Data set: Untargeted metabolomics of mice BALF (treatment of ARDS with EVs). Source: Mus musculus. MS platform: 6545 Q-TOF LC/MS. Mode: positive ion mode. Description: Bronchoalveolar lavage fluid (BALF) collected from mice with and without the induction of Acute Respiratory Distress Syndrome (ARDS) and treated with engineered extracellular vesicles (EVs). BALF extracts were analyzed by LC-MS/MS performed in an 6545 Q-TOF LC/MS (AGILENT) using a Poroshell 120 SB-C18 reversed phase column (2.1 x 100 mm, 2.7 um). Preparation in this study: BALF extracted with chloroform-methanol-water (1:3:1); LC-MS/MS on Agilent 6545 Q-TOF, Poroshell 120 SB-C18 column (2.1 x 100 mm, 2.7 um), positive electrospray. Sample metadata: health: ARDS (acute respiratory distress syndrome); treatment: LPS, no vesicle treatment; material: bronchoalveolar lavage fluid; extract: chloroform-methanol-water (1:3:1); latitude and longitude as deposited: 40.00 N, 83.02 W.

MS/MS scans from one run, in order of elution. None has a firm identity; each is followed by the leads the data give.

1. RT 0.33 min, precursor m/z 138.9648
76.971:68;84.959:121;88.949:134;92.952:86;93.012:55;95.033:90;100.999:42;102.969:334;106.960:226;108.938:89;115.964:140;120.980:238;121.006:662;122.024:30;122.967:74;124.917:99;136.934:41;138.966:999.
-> Reads as inorganic or metal-containing ion. (p = 0.80)

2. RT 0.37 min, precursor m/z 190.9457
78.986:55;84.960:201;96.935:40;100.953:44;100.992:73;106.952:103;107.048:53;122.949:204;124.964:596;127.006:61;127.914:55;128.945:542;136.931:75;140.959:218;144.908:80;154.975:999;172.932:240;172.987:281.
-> Reads as inorganic or metal-containing ion. (p = 0.80)

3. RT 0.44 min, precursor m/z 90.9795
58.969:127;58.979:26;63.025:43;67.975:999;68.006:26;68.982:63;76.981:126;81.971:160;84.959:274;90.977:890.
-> Reads as inorganic or metal-containing ion. (p = 0.80)

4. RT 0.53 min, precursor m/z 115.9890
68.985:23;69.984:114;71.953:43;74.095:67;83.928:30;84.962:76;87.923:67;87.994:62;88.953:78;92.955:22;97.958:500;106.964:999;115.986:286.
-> Reads as inorganic or metal-containing ion. (p = 0.80)

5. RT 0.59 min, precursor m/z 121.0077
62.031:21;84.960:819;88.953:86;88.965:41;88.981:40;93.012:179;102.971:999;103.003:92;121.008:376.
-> Reads as inorganic or metal-containing ion. (p = 0.80)

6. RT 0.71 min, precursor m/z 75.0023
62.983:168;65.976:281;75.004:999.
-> Reads as inorganic or metal-containing ion. This scan alone may not settle the call. (p = 0.72)

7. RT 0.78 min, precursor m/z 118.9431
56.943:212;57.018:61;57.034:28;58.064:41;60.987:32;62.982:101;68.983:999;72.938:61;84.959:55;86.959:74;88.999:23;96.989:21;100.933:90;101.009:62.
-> Reads as inorganic or metal-containing ion. (p = 0.80)

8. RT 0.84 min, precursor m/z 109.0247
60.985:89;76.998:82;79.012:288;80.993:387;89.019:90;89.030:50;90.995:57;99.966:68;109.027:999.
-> Precursor loses HF to 89.019, C2H4 to 80.993, CH4O to 76.998.

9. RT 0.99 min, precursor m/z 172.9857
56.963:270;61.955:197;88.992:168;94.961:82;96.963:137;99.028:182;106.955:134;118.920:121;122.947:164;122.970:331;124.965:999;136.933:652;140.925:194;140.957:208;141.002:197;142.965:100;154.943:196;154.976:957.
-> Reads as inorganic or metal-containing ion. This scan alone may not settle the call. (p = 0.78)

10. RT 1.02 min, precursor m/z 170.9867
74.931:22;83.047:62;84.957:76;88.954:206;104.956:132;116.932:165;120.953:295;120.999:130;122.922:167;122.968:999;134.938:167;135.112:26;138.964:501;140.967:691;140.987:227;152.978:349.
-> Reads as inorganic or metal-containing ion. (p = 0.80)

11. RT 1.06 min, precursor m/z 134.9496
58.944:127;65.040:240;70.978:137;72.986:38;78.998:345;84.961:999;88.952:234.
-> Reads as inorganic or metal-containing ion. (p = 0.80)

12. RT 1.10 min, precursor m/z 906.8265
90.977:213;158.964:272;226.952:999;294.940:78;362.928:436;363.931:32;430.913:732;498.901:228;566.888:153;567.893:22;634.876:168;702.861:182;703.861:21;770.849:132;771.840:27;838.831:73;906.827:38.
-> Probably not a sample metabolite as such: salt cluster ion, C13H13O26Na14+. (p = 0.90)

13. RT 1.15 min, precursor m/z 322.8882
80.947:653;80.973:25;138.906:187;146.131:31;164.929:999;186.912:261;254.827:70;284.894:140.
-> Reads as inorganic or metal-containing ion. (p = 0.80)

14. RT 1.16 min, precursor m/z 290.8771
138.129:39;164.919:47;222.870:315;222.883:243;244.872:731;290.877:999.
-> Reads as inorganic or metal-containing ion. This scan alone may not settle the call. (p = 0.78)

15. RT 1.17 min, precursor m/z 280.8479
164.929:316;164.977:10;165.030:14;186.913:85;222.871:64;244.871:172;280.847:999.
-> Reads as inorganic or metal-containing ion. (p = 0.80)

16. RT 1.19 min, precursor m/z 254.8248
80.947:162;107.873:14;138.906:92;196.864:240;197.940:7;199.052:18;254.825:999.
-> Probably not a sample metabolite as such: salt cluster ion, Cl4Na5+. (p = 0.97)

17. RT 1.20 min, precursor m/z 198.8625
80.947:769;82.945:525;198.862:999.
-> Reads as inorganic or metal-containing ion. (p = 0.80)

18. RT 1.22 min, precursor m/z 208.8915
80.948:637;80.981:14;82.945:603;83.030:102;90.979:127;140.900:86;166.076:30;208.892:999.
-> Reads as inorganic or metal-containing ion. (p = 0.80)

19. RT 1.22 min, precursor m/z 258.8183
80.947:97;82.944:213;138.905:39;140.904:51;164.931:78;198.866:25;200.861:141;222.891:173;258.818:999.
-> Reads as inorganic or metal-containing ion. (p = 0.80)

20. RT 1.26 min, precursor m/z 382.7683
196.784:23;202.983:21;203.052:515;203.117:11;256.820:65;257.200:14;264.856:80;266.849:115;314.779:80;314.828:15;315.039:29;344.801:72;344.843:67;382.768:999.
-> Reads as inorganic or metal-containing ion. This scan alone may not settle the call. (p = 0.77)

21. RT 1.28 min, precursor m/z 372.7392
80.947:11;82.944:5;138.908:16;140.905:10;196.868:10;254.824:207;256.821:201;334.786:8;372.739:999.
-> Reads as inorganic or metal-containing ion. (p = 0.80)

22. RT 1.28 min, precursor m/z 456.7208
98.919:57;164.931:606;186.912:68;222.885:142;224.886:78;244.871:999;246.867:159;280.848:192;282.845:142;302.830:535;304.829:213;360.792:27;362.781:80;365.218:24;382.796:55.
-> Reads as inorganic or metal-containing ion. (p = 0.80)

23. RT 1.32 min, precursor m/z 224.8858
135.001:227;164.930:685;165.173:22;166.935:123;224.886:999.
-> Reads as inorganic or metal-containing ion. (p = 0.80)

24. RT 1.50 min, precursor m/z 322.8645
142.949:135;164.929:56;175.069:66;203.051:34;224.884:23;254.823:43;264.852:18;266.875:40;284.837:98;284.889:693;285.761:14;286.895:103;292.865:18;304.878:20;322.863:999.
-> Reads as inorganic or metal-containing ion. (p = 0.80)

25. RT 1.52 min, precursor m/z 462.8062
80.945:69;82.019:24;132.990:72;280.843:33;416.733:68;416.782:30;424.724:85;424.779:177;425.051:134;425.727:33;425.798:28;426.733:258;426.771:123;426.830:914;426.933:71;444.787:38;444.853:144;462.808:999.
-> Reads as inorganic or metal-containing ion. This scan alone may not settle the call. (p = 0.67)
